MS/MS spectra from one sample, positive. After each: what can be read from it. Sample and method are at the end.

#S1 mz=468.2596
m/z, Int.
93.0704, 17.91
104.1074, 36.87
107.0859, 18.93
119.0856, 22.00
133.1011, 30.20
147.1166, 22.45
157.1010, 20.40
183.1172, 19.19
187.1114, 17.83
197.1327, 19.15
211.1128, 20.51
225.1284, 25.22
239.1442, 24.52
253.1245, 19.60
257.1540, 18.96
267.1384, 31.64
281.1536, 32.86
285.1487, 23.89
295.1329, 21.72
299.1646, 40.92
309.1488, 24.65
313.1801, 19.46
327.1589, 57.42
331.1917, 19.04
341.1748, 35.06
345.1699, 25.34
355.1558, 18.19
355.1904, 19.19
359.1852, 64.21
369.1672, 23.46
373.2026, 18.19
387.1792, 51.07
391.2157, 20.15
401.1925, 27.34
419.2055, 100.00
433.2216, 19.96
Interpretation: The ion is C24H38NO8+. Retention 10.1 min.
Fragment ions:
93.0704 C7H9+
107.0859 C8H11+
119.0856 C9H11+
133.1011 C10H13+
147.1166 C11H15+
157.1010 C12H13+
183.1172 C14H15+
187.1114 C13H15O+
197.1327 C15H17+
211.1128 C15H15O+
225.1284 C16H17O+
239.1442 C17H19O+
257.1540 C17H21O2+
331.1917 C20H27O4+
341.1748 C21H25O4+
355.1558 C21H23O5+
355.1904 C22H27O4+
359.1852 C21H27O5+
373.2026 C22H29O5+

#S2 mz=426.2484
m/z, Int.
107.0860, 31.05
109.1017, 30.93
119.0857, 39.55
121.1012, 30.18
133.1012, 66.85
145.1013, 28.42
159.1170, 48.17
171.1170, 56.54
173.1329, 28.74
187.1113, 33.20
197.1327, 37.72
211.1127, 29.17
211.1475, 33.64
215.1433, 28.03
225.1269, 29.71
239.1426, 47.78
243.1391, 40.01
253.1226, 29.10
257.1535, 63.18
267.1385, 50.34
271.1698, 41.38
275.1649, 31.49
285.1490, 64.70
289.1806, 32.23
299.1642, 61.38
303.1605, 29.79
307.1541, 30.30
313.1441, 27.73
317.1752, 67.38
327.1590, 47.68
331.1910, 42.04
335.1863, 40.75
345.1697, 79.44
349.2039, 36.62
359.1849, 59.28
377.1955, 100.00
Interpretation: C22H36NO7+; most likely C22H32O7 as [M+NH4]+. No structure assigned. Retention 10.2 min.
Fragment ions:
107.0860 C8H11+
109.1017 C8H13+
119.0857 C9H11+
121.1012 C9H13+
133.1012 C10H13+
145.1013 C11H13+
159.1170 C12H15+
171.1170 C13H15+
173.1329 C13H17+
187.1113 C13H15O+
197.1327 C15H17+
211.1127 C15H15O+
215.1433 C15H19O+
275.1649 C17H23O3+
289.1806 C18H25O3+
299.1642 C19H23O3+
307.1541 C17H23O5+
313.1441 C19H21O4+
317.1752 C19H25O4+
327.1590 C20H23O4+
331.1910 C20H27O4+
335.1863 C19H27O5+
345.1697 C20H25O5+

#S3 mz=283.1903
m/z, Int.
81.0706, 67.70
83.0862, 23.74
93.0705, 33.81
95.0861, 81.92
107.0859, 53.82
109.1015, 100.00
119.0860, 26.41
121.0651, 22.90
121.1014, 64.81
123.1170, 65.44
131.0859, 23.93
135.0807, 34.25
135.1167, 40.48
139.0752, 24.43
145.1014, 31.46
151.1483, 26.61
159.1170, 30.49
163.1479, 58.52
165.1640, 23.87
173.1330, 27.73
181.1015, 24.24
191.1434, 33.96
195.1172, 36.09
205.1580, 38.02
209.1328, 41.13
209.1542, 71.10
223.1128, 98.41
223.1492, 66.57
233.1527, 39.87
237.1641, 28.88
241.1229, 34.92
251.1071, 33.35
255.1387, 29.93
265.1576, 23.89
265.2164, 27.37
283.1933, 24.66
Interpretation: C16H27O4+; most likely C16H26O4 as [M+H]+. No structure assigned. Retention 10.2 min.
Fragment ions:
81.0706 C6H9+
83.0862 C6H11+
93.0705 C7H9+
95.0861 C7H11+
107.0859 C8H11+
109.1015 C8H13+
119.0860 C9H11+
121.0651 C8H9O+
121.1014 C9H13+
123.1170 C9H15+
131.0859 C10H11+
135.0807 C9H11O+
135.1167 C10H15+
139.0752 C8H11O2+
145.1014 C11H13+
151.1483 C11H19+
163.1479 C12H19+
165.1640 C12H21+
173.1330 C13H17+
181.1015 C14H13+
191.1434 C13H19O+
195.1172 C15H15+
209.1542 C13H21O2+
283.1933 precursor

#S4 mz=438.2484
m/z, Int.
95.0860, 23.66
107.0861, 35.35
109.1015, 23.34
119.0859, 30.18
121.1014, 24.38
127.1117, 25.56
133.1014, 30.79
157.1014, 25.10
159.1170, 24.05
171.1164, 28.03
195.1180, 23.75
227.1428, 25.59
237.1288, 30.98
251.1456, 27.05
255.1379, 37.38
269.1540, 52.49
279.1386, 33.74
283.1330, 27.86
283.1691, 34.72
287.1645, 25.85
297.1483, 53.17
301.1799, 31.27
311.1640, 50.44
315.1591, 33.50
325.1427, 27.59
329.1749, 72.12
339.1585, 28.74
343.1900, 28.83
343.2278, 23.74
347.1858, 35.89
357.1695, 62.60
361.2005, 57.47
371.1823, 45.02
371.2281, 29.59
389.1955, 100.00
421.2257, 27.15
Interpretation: C23H36NO7+; most likely C23H32O7 as [M+NH4]+. No structure assigned. Retention 10.2 min.
Fragment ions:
95.0860 C7H11+
107.0861 C8H11+
109.1015 C8H13+
119.0859 C9H11+
121.1014 C9H13+
127.1117 C8H15O+
133.1014 C10H13+
157.1014 C12H13+
159.1170 C12H15+
171.1164 C13H15+
195.1180 C15H15+
227.1428 C16H19O+
237.1288 C17H17O+
287.1645 C18H23O3+
301.1799 C19H25O3+
311.1640 C20H23O3+
329.1749 C20H25O4+
343.2278 C22H31O3+
347.1858 C20H27O5+
357.1695 C21H25O5+

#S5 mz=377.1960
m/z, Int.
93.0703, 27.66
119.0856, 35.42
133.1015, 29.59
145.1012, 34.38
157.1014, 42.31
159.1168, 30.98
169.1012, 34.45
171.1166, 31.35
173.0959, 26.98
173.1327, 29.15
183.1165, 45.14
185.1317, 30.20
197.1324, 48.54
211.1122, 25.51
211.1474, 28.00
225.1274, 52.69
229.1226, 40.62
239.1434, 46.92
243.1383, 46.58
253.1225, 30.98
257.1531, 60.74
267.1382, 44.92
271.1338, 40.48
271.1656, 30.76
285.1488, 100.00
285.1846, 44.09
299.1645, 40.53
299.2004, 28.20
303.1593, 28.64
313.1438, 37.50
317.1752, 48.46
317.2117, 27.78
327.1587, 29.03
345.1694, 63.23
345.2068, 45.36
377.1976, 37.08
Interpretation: C21H29O6+; most likely C21H28O6 as [M+H]+. No structure assigned. Retention 10.2 min.
Fragment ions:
93.0703 C7H9+
119.0856 C9H11+
133.1015 C10H13+
145.1012 C11H13+
157.1014 C12H13+
159.1168 C12H15+
169.1012 C13H13+
171.1166 C13H15+
173.0959 C12H13O+
173.1327 C13H17+
183.1165 C14H15+
197.1324 C15H17+
211.1122 C15H15O+
225.1274 C16H17O+
229.1226 C15H17O2+
239.1434 C17H19O+
243.1383 C16H19O2+
267.1382 C18H19O2+
271.1338 C17H19O3+
285.1488 C18H21O3+
299.1645 C19H23O3+
299.2004 C20H27O2+
303.1593 C18H23O4+
313.1438 C19H21O4+
317.1752 C19H25O4+
377.1976 precursor

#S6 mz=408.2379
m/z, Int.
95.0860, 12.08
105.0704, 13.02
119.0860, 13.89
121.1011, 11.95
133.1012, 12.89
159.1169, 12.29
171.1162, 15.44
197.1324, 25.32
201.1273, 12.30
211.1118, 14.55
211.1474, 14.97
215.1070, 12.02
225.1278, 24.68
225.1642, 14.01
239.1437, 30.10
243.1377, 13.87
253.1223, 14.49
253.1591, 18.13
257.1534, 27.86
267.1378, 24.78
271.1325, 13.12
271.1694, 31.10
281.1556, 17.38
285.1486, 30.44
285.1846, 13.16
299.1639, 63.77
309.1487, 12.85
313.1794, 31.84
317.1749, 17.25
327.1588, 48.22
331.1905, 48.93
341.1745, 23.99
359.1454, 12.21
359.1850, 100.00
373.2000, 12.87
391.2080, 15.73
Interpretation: C22H34NO6+; most likely C22H30O6 as [M+NH4]+. No structure assigned. Retention 10.3 min.

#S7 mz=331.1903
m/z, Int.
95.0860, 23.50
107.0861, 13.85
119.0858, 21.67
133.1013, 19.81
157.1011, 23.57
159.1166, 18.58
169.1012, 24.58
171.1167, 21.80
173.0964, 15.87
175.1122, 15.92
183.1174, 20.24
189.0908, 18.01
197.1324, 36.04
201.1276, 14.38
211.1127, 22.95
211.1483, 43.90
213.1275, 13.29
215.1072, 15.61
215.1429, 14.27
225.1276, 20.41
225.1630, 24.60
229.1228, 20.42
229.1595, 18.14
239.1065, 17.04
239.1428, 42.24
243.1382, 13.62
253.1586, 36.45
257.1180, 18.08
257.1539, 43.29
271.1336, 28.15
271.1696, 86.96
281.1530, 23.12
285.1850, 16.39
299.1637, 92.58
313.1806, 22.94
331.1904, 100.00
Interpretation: The ion is C20H27O4+. Retention 10.3 min.
Fragment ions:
95.0860 C7H11+
107.0861 C8H11+
119.0858 C9H11+
133.1013 C10H13+
157.1011 C12H13+
159.1166 C12H15+
169.1012 C13H13+
171.1167 C13H15+
173.0964 C12H13O+
175.1122 C12H15O+
183.1174 C14H15+
189.0908 C12H13O2+
197.1324 C15H17+
201.1276 C14H17O+
211.1127 C15H15O+
211.1483 C16H19+
213.1275 C15H17O+
215.1072 C14H15O2+
215.1429 C15H19O+
225.1276 C16H17O+
229.1228 C15H17O2+
229.1595 C16H21O+
239.1428 C17H19O+
243.1382 C16H19O2+
253.1586 C18H21O+
257.1180 C16H17O3+
257.1539 C17H21O2+
271.1336 C17H19O3+
271.1696 C18H23O2+
285.1850 C19H25O2+
313.1806 C20H25O3+
331.1904 precursor

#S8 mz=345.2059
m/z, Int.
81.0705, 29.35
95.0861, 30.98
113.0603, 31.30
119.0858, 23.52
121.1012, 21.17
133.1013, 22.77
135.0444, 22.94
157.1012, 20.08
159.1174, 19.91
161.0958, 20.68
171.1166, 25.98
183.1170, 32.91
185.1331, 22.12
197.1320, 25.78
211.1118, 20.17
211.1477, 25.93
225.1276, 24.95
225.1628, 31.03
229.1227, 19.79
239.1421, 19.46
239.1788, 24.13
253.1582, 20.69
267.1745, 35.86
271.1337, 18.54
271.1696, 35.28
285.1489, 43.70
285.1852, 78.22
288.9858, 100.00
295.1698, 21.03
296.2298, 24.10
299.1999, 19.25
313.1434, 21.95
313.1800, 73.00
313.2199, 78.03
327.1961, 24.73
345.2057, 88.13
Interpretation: The ion is C21H29O4+. Retention 10.5 min.
Fragment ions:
81.0705 C6H9+
95.0861 C7H11+
113.0603 C6H9O2+
119.0858 C9H11+
121.1012 C9H13+
133.1013 C10H13+
135.0444 C8H7O2+
157.1012 C12H13+
159.1174 C12H15+
161.0958 C11H13O+
171.1166 C13H15+
183.1170 C14H15+
185.1331 C14H17+
197.1320 C15H17+
211.1118 C15H15O+
211.1477 C16H19+
225.1276 C16H17O+
229.1227 C15H17O2+
267.1745 C19H23O+
271.1337 C17H19O3+
271.1696 C18H23O2+
285.1489 C18H21O3+
285.1852 C19H25O2+
295.1698 C20H23O2+
313.1800 C20H25O3+
327.1961 C21H27O3+
345.2057 precursor

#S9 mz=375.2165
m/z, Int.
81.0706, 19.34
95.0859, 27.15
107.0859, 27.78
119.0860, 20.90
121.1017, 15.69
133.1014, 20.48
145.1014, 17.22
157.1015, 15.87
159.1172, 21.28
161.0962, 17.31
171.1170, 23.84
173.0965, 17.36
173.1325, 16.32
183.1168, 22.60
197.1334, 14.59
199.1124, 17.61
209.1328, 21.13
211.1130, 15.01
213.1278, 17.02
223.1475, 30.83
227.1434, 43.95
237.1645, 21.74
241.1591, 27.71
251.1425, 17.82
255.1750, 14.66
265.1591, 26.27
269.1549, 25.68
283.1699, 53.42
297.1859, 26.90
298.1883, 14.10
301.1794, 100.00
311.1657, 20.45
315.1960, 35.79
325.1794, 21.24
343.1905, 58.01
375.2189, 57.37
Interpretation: The ion is C22H31O5+. Retention 10.5 min.
Fragment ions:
81.0706 C6H9+
95.0859 C7H11+
107.0859 C8H11+
119.0860 C9H11+
121.1017 C9H13+
133.1014 C10H13+
145.1014 C11H13+
157.1015 C12H13+
159.1172 C12H15+
161.0962 C11H13O+
171.1170 C13H15+
173.0965 C12H13O+
173.1325 C13H17+
183.1168 C14H15+
197.1334 C15H17+
199.1124 C14H15O+
209.1328 C16H17+
211.1130 C15H15O+
213.1278 C15H17O+
227.1434 C16H19O+
237.1645 C18H21+
241.1591 C17H21O+
255.1750 C18H23O+
265.1591 C19H21O+
269.1549 C18H21O2+
283.1699 C19H23O2+
297.1859 C20H25O2+
311.1657 C20H23O3+
315.1960 C20H27O3+
343.1905 C21H27O4+
375.2189 precursor

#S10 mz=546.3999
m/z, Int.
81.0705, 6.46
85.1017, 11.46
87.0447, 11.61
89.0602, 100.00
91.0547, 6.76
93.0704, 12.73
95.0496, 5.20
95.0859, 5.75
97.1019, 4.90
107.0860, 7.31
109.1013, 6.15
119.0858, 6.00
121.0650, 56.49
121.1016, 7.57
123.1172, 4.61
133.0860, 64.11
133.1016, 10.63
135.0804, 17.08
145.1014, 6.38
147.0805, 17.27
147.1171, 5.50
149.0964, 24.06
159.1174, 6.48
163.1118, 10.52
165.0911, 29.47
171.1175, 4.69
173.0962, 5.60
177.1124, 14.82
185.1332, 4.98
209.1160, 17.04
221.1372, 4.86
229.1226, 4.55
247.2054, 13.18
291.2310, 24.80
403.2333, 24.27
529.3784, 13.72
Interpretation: Tentatively CCCCCCCCCc1ccc(OCCOCCOCCOCCOCCOCCOCCO)cc1 or a related isomer (C29H52O8, [M+NH4]+). Retention 10.7 min.
Ranked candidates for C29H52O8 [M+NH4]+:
0.21 CCCCCCCCCc1ccc(OCCOCCOCCOCCOCCOCCOCCO)cc1
0.18 CCCCCCC(C)(C)c1ccc(OCCOCCOCCOCCOCCOCCOCCO)cc1
0.61 none of these
Fragment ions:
81.0705 C6H9+
85.1017 C6H13+
87.0447 C4H7O2+
91.0547 C7H7+
93.0704 C7H9+
95.0496 C6H7O+
95.0859 C7H11+
97.1019 C7H13+
107.0860 C8H11+
109.1013 C8H13+
119.0858 C9H11+
121.0650 C8H9O+
121.1016 C9H13+
123.1172 C9H15+
133.1016 C10H13+
135.0804 C9H11O+
145.1014 C11H13+
147.0805 C10H11O+
147.1171 C11H15+
149.0964 C10H13O+
159.1174 C12H15+
163.1118 C11H15O+
165.0911 C10H13O2+
171.1175 C13H15+
173.0962 C12H13O+
185.1332 C14H17+
229.1226 C15H17O2+
247.2054 C17H27O+
403.2333 C20H35O8+

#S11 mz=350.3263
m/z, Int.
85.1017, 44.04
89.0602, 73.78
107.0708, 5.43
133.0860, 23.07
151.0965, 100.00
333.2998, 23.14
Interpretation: Tentatively 2-[2-(2-tridecoxyethoxy)ethoxy]ethanol, CCCCCCCCCCCCCOCCOCCOCCO or a related isomer (C19H40O4, [M+NH4]+). Retention 10.8 min.
Ranked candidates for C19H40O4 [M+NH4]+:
0.57 2-[2-(2-tridecoxyethoxy)ethoxy]ethanol, CCCCCCCCCCCCCOCCOCCOCCO
0.43 none of these
Fragment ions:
85.1017 C6H13+
107.0708 C4H11O3+
151.0965 C6H15O4+
333.2998 C19H41O4+

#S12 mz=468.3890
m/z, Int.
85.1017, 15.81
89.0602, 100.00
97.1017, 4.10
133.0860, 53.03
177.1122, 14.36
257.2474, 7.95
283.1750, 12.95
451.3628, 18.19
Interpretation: C24H54NO7+; most likely C24H50O7 as [M+NH4]+. No structure assigned. Retention 10.9 min.
Ranked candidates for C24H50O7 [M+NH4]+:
0.38 Hexaethylene glycol monododecyl ether, CCCCCCCCCCCCOCCOCCOCCOCCOCCOCCO
0.05 CCCCCCCCCCC(C)OCCOCCOCCOCCOCCOCCO (in silico)
0.57 none of these
Fragment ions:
85.1017 C6H13+
97.1017 C7H13+
257.2474 C16H33O2+
283.1750 C12H27O7+
451.3628 C24H51O7+

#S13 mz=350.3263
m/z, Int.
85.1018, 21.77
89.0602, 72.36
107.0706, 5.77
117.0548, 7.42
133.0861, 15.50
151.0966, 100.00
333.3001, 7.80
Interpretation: Tentatively 2-[2-(2-tridecoxyethoxy)ethoxy]ethanol, CCCCCCCCCCCCCOCCOCCOCCO or a related isomer (C19H40O4, [M+NH4]+). Retention 10.9 min.
Ranked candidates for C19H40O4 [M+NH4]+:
0.57 2-[2-(2-tridecoxyethoxy)ethoxy]ethanol, CCCCCCCCCCCCCOCCOCCOCCO
0.43 none of these
Fragment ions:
85.1018 C6H13+
107.0706 C4H11O3+
117.0548 C5H9O3+
151.0966 C6H15O4+
333.3001 C19H41O4+

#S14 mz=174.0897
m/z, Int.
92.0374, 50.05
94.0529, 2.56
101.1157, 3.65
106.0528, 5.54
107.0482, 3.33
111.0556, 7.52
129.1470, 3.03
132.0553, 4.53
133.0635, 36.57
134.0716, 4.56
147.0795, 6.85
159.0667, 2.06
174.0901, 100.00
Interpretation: Neutral losses: HCN to 147.0795. Small ions: 134.0716 C7H8N3+. Retention 11.1 min.

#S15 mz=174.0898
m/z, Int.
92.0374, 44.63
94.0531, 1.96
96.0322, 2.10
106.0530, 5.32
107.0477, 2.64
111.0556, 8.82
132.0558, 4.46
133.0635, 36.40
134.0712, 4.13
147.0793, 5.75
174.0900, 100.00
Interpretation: Neutral losses: HCN to 147.0793. Small ions: 134.0712 C7H8N3+, 132.0558 C7H6N3+. Retention 11.3 min.

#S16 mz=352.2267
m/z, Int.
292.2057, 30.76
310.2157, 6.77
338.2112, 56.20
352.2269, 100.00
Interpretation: The ion is C23H30NO2+. Retention 11.3 min.

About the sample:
Source given for the study: environmental samples
MS platform: Q Exactive
Sample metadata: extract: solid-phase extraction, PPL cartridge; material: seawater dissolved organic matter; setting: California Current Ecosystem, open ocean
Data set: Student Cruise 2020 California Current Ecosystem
